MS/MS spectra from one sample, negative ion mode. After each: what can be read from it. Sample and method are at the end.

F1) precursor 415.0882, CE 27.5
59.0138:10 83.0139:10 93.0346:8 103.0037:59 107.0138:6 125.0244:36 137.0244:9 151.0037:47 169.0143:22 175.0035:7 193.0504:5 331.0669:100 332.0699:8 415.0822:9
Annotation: Likely formula C17H20O12 ([M-H]-, ion C17H19O12-).
Assigned peaks: 59.0138 C2H3O2- | 83.0139 C4H3O2- | 93.0346 C6H5O- | 103.0037 C3H3O4- | 125.0244 C6H5O3- | 137.0244 C7H5O3- | 169.0143 C7H5O5- | 193.0504 C10H9O4-

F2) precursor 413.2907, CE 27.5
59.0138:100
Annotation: Likely formula C23H42O6 ([M-H]-, ion C23H41O6-).
Assigned peaks: 59.0138 C2H3O2-

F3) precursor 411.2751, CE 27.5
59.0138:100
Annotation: Tentative composition C23H39O6-.
Assigned peaks: 59.0138 C2H3O2-

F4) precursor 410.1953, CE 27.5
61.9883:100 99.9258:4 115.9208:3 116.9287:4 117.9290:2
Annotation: Tentative formulas, best first: C17H33NO8P-, score 0.25. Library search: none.

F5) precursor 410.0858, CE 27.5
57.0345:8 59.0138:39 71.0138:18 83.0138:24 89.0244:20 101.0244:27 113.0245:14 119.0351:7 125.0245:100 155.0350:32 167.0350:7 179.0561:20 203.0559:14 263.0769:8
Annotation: Tentative formulas, best first: C19H15F3NO6-, score 0.59. The first would be C19H16F3NO6 as [M-H]-. If C19H15F3NO6-: fragments: 179.0561 C6H11O6-, 167.0350 C8H7O4-, 155.0350 C7H7O4-, 125.0245 C6H5O3-, 119.0351 C4H7O4-, 113.0245 C5H5O3-, 101.0244 C4H5O3-, 89.0244 C3H5O3-, 83.0138 C4H3O2-, 71.0138 C3H3O2-, 59.0138 C2H3O2-, 57.0345 C3H5O-. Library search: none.

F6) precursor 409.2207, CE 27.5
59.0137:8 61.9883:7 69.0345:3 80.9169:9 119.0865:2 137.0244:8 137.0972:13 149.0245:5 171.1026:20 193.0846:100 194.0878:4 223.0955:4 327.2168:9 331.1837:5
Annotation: Low-mass fragments fit 137.0972 C9H13O-, 137.0244 C7H5O3-, 59.0137 C2H3O2-. No formula scored well. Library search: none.

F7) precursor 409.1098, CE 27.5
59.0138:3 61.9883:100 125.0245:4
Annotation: Tentative formulas, best first: C14H21N2O12-, score 0.88. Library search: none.

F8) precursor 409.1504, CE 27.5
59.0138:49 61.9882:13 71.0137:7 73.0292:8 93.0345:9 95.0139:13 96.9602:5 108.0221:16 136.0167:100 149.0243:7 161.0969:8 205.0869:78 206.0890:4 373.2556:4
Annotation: Tentative composition C20H25O9-.
Assigned peaks: 59.0138 C2H3O2- | 71.0137 C3H3O2- | 73.0292 C3H5O2- | 93.0345 C6H5O- | 95.0139 C5H3O2- | 108.0221 C6H4O2-• | 136.0167 C7H4O3-• | 149.0243 C8H5O3- | 161.0969 C11H13O- | 205.0869 C12H13O3-

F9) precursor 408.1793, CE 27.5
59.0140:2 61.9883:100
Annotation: Tentative formulas, best first: C22H25F3NO3-, score 0.19. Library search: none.

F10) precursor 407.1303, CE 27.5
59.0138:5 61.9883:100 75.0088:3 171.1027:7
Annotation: Tentative formulas, best first: C15H23N2O11-, score 0.63. If C15H23N2O11-: peaks explained: 171.1027 C9H15O3-, 59.0138 C2H3O2-. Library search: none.

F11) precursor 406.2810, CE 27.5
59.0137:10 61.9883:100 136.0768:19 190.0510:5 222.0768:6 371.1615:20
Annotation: Tentative composition C20H40NO7-.
Assigned peaks: 59.0137 C2H3O2- | 136.0768 C8H10NO-

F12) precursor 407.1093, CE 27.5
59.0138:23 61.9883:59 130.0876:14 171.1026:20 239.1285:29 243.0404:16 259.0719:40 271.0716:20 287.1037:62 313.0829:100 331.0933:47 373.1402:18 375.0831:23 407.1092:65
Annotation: The ion is C18H19N2O9-.

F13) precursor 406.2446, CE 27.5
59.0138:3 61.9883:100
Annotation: Tentative formulas, best first: C19H36NO8-, score 0.86. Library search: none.

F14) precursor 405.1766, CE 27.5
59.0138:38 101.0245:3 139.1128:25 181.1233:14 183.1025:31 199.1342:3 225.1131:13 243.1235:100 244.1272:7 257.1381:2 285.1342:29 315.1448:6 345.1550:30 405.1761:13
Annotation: The ion is C18H29O10-.

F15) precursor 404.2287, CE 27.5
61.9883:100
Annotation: Tentative composition C19H34NO8-.

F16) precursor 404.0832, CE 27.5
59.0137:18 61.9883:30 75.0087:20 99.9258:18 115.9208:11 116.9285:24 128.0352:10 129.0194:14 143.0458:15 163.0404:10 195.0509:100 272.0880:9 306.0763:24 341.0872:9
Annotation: Low-mass fragments fit 128.0352 C5H6NO3-, 75.0087 C2H3O3-, 59.0137 C2H3O2-. No formula scored well. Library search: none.

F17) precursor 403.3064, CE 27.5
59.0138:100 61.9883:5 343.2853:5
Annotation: Tentative composition C22H43O6-.
Assigned peaks: 59.0138 C2H3O2-

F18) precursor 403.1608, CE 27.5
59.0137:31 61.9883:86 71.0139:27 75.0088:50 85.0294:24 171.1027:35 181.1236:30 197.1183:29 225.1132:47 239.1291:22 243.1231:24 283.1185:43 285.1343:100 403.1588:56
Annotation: Low-mass fragments fit 85.0294 C4H5O2-, 75.0088 C2H3O3-, 71.0139 C3H3O2-, 59.0137 C2H3O2-. No formula scored well. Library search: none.

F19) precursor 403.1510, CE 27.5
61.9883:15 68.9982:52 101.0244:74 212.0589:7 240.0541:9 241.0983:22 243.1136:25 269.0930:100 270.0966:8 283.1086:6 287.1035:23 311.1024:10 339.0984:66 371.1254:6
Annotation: Tentative composition C20H23N2O7-.

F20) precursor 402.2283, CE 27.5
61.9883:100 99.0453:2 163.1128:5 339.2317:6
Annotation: Tentative formulas, best first: C23H32NO5-, score 0.75. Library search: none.

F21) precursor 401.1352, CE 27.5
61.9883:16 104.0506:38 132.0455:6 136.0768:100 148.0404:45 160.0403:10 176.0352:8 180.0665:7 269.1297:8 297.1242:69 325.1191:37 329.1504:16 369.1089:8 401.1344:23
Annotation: Tentative composition C20H21N2O7-.
Assigned peaks: 104.0506 C7H6N- | 132.0455 C8H6NO- | 136.0768 C8H10NO- | 148.0404 C8H6NO2- | 160.0403 C9H6NO2- | 176.0352 C9H6NO3- | 180.0665 C9H10NO3- | 269.1297 C16H17N2O2- | 401.1344 C20H21N2O7- (precursor)

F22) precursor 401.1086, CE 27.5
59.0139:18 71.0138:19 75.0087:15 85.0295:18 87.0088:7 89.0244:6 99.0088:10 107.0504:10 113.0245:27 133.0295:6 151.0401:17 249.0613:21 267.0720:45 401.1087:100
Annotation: The ion is C17H21O11-. Class: Organooxygen compounds.
Assigned peaks: 59.0139 C2H3O2- | 71.0138 C3H3O2- | 75.0087 C2H3O3- | 85.0295 C4H5O2- | 87.0088 C3H3O3- | 89.0244 C3H5O3- | 99.0088 C4H3O3- | 107.0504 C7H7O- | 113.0245 C5H5O3- | 133.0295 C8H5O2- | 151.0401 C8H7O3- | 401.1087 C17H21O11- (precursor)

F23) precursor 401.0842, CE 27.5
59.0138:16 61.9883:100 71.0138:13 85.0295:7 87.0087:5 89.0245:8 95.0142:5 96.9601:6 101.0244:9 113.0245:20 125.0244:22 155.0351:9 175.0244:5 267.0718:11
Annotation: Low-mass fragments fit 125.0244 C6H5O3-, 113.0245 C5H5O3-, 101.0244 C4H5O3-, 95.0142 C5H3O2-, 89.0245 C3H5O3-, 87.0087 C3H3O3-, 85.0295 C4H5O2-, 71.0138 C3H3O2-, 59.0138 C2H3O2-. Possible markers: 113.0245 (hexuronic acid or hexose fragment). No formula scored well. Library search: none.

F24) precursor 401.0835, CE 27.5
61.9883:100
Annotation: Tentative formulas, best first: C15H17N2O11-, score 0.86. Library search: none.

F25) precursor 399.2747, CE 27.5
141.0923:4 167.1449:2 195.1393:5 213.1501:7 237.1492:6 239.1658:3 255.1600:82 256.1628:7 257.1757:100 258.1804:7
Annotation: Likely formula C22H40O6 ([M-H]-, ion C22H39O6-).
Assigned peaks: 141.0923 C8H13O2- | 195.1393 C12H19O2- | 213.1501 C12H21O3- | 257.1757 C14H25O4-

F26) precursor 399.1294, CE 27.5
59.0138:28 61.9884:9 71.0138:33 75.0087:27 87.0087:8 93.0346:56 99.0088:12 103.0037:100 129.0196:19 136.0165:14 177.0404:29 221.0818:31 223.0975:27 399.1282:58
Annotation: Losses from the precursor: C6H8O6 to 223.0975. Low-mass fragments fit 129.0196 C5H5O4-, 103.0037 C3H3O4-, 99.0088 C4H3O3-, 93.0346 C6H5O-, 87.0087 C3H3O3-, 75.0087 C2H3O3-, 71.0138 C3H3O2-, 59.0138 C2H3O2-. Possible markers: 93.0346 (phenolate). No formula scored well. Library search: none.

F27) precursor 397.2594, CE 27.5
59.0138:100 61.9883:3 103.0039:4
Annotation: Likely formula C22H38O6 ([M-H]-, ion C22H37O6-).
Assigned peaks: 59.0138 C2H3O2-

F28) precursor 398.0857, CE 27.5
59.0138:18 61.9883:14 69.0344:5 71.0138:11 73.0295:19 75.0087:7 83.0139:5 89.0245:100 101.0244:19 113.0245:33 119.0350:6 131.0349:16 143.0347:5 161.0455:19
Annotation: Low-mass fragments fit 113.0245 C5H5O3-, 101.0244 C4H5O3-, 89.0245 C3H5O3-, 83.0139 C4H3O2-, 75.0087 C2H3O3-, 73.0295 C3H5O2-, 71.0138 C3H3O2-, 69.0344 C4H5O-, 59.0138 C2H3O2-. Possible markers: 113.0245 (hexuronic acid or hexose fragment), 89.0245 (lactate). No formula scored well. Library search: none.

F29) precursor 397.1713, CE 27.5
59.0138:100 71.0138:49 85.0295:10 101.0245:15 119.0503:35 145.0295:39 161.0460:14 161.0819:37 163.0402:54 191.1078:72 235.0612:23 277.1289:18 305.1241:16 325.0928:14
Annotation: Low-mass fragments fit 161.0460 C6H9O5-, 101.0245 C4H5O3-, 85.0295 C4H5O2-, 71.0138 C3H3O2-, 59.0138 C2H3O2-. No formula scored well. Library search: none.

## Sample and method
Source given for the study: Sedum alfredii
Instrument: Q Exactive
Project: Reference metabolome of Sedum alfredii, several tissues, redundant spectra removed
